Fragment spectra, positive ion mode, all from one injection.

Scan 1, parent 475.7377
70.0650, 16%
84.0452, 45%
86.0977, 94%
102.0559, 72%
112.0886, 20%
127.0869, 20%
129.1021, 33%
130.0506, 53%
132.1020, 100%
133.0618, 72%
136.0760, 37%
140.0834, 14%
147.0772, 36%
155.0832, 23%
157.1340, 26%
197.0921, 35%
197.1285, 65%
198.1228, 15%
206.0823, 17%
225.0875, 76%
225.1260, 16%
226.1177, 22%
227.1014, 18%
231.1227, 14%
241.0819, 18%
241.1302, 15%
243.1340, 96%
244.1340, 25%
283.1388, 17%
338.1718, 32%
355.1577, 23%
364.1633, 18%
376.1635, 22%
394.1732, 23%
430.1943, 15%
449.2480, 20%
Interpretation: By mass alone: 130.0506 C5H8NO3+, 102.0559 C4H8NO2+, 86.0977 C5H12N+, 84.0452 C4H6NO+, 70.0650 C4H8N+. tR 3.4 min.

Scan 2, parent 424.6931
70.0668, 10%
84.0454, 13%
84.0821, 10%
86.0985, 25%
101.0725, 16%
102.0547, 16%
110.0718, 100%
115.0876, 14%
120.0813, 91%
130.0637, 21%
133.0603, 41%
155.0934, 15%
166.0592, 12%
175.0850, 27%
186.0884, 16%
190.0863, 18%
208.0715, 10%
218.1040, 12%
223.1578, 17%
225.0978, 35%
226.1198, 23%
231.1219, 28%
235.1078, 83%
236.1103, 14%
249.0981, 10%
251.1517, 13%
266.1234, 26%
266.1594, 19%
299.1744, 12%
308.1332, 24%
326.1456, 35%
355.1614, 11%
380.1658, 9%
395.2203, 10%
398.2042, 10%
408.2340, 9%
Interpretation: By mass alone: 120.0813 C8H10N+, 115.0876 C5H11N2O+, 102.0547 C4H8NO2+, 84.0821 C5H10N+, 84.0454 C4H6NO+. tR 3.4 min.

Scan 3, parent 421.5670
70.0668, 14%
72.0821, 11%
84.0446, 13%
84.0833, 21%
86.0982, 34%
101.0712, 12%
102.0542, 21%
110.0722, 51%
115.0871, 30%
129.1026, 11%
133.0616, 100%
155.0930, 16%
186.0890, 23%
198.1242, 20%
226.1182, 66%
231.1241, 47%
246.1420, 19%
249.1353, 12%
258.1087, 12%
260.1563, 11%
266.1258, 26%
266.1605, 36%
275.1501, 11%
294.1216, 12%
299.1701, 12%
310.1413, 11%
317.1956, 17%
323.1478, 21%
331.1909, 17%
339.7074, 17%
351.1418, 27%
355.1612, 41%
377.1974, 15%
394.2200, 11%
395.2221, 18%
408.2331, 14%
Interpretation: By mass alone: 115.0871 C5H11N2O+, 102.0542 C4H8NO2+, 101.0712 C4H9N2O+, 84.0446 C4H6NO+, 72.0821 C4H10N+. tR 3.4 min.

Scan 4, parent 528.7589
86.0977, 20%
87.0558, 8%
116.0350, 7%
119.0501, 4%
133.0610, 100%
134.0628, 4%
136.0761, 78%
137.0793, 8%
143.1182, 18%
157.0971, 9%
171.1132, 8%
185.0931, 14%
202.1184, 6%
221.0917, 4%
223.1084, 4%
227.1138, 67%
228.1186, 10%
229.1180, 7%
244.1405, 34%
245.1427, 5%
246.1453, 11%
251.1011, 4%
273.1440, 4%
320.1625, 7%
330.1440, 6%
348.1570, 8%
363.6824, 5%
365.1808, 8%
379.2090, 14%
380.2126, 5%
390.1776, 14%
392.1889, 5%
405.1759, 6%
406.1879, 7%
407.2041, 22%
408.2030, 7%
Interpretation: By mass alone: 116.0350 C4H6NO3+, 87.0558 C3H7N2O+, 86.0977 C5H12N+. tR 3.4 min.

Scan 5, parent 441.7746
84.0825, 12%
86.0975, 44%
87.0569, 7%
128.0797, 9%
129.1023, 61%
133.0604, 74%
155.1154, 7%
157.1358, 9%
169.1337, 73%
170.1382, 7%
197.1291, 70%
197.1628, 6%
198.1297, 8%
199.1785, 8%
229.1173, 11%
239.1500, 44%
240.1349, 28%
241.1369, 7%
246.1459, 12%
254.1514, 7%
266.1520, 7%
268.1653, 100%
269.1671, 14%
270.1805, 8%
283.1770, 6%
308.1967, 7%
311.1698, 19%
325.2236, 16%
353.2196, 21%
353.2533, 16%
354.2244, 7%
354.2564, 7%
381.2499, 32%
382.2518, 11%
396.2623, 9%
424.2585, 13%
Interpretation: By mass alone: 86.0975 C5H12N+. tR 3.4 min.

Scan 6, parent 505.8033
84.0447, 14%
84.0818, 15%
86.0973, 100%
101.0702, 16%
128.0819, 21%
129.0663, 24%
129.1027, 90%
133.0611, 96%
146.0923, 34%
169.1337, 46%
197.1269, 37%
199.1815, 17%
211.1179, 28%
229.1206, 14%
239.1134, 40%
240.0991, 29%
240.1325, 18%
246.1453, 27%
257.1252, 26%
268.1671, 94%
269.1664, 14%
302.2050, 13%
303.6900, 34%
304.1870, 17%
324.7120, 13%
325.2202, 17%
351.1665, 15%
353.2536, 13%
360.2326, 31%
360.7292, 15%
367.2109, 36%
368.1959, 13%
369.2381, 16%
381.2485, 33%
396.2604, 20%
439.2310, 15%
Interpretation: By mass alone: 146.0923 C5H12N3O2+, 101.0702 C4H9N2O+, 86.0973 C5H12N+, 84.0818 C5H10N+, 84.0447 C4H6NO+. tR 3.4 min.

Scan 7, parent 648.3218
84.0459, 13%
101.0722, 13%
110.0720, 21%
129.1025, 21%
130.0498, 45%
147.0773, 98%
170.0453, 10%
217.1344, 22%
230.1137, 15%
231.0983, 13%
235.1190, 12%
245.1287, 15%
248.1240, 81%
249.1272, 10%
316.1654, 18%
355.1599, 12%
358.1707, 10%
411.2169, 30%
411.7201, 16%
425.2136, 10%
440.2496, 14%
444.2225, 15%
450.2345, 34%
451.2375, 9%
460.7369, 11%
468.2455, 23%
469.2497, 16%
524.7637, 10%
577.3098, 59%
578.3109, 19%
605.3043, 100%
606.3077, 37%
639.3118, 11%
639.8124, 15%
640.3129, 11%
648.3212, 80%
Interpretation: By mass alone: 130.0498 C5H8NO3+, 101.0722 C4H9N2O+. tR 3.5 min.

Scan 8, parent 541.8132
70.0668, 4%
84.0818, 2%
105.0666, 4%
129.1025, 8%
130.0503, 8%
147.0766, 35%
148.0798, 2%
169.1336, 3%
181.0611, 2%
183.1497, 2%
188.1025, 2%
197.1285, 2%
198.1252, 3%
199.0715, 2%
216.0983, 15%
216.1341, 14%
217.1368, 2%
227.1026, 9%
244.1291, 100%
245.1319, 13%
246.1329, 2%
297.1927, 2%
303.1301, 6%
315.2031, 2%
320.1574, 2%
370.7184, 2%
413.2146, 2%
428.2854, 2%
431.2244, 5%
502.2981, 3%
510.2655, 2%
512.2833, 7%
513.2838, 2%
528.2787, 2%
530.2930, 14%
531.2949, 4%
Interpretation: By mass alone: 147.0766 C5H11N2O3+, 130.0503 C5H8NO3+. tR 3.5 min.

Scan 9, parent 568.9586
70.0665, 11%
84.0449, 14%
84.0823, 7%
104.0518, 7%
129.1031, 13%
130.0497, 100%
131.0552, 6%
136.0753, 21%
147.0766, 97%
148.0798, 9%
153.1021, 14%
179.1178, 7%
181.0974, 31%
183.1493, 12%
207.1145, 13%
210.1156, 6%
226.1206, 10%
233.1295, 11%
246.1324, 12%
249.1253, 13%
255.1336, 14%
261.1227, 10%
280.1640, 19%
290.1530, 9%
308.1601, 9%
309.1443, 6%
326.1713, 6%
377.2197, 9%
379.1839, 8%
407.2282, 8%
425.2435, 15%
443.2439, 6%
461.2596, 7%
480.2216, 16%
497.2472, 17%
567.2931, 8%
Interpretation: By mass alone: 147.0766 C5H11N2O3+, 130.0497 C5H8NO3+, 129.1031 C6H13N2O+, 84.0449 C4H6NO+, 70.0665 C4H8N+. tR 3.5 min.

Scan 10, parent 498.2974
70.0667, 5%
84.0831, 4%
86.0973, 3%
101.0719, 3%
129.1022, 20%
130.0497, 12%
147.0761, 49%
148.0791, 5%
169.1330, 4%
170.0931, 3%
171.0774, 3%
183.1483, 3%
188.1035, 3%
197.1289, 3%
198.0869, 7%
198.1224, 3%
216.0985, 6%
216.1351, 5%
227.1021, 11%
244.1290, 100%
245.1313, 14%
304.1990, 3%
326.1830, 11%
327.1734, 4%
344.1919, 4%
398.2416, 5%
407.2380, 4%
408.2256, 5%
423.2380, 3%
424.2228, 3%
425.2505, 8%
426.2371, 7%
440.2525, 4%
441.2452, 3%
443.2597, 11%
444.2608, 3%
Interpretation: By mass alone: 147.0761 C5H11N2O3+, 130.0497 C5H8NO3+. tR 3.5 min.

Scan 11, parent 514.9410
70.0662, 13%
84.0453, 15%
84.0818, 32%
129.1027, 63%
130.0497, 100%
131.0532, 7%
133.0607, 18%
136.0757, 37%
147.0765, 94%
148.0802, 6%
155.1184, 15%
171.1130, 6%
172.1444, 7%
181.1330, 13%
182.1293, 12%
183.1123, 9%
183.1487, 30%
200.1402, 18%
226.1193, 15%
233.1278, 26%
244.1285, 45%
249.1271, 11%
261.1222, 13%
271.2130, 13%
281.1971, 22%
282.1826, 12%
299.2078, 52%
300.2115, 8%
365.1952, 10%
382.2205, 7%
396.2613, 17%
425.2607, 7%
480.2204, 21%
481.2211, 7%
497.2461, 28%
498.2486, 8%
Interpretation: By mass alone: 172.1444 C8H18N3O+, 147.0765 C5H11N2O3+, 130.0497 C5H8NO3+, 84.0818 C5H10N+, 84.0453 C4H6NO+, 70.0662 C4H8N+. tR 3.5 min.

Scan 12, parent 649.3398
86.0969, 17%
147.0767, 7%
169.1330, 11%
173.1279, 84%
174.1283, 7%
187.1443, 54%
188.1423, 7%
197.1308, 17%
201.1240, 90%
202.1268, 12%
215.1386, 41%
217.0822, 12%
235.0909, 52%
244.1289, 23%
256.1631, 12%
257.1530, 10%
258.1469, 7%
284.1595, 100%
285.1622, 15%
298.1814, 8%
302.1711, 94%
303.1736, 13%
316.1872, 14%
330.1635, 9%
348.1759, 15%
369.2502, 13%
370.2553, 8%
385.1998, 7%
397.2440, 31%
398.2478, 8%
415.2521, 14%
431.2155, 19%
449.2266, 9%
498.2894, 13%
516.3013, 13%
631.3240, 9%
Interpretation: By mass alone: 174.1283 C12H16N+, 86.0969 C5H12N+. tR 3.5 min.

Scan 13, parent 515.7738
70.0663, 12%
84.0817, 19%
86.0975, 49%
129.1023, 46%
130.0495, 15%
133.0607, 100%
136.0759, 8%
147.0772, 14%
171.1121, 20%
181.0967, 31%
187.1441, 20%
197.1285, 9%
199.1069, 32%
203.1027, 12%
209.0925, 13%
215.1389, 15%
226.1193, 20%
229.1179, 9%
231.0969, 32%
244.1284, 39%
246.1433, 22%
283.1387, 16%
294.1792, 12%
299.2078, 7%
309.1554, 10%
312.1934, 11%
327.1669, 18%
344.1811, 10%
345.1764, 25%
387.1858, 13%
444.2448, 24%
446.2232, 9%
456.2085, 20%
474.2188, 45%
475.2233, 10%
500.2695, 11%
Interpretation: By mass alone: 86.0975 C5H12N+, 84.0817 C5H10N+, 70.0663 C4H8N+. tR 3.5 min.

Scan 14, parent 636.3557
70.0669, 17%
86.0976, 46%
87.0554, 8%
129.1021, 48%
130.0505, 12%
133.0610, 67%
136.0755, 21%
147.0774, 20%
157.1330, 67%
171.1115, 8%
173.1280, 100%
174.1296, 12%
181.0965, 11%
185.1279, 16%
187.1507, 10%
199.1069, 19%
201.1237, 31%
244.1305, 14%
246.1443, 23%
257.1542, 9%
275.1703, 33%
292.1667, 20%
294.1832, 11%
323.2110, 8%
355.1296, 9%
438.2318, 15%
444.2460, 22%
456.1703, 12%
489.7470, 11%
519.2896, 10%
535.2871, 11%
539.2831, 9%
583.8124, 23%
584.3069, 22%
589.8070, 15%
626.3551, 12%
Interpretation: By mass alone: 130.0505 C5H8NO3+, 87.0554 C3H7N2O+, 86.0976 C5H12N+. tR 3.5 min.

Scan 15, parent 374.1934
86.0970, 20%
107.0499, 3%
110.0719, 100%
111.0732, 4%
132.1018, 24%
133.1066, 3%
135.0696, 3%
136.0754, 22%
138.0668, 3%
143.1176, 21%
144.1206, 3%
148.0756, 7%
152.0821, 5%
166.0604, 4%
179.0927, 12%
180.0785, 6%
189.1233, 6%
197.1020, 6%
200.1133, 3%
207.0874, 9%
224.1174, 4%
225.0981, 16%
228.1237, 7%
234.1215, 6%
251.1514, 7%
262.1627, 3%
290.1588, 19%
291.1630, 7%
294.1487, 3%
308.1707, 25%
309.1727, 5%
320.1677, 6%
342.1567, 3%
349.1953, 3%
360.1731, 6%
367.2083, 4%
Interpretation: By mass alone: 86.0970 C5H12N+. Formula candidates: C16H28N3O7+ (score 0.15, explains 90%). tR 3.5 min.

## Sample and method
Source given for the study: food fermentation metagenome
Mass spectrometer: maXis
Method: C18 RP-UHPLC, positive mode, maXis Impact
Extract: ethanol
Data set: GFOP - Food - Plate6 chocolate tea egg
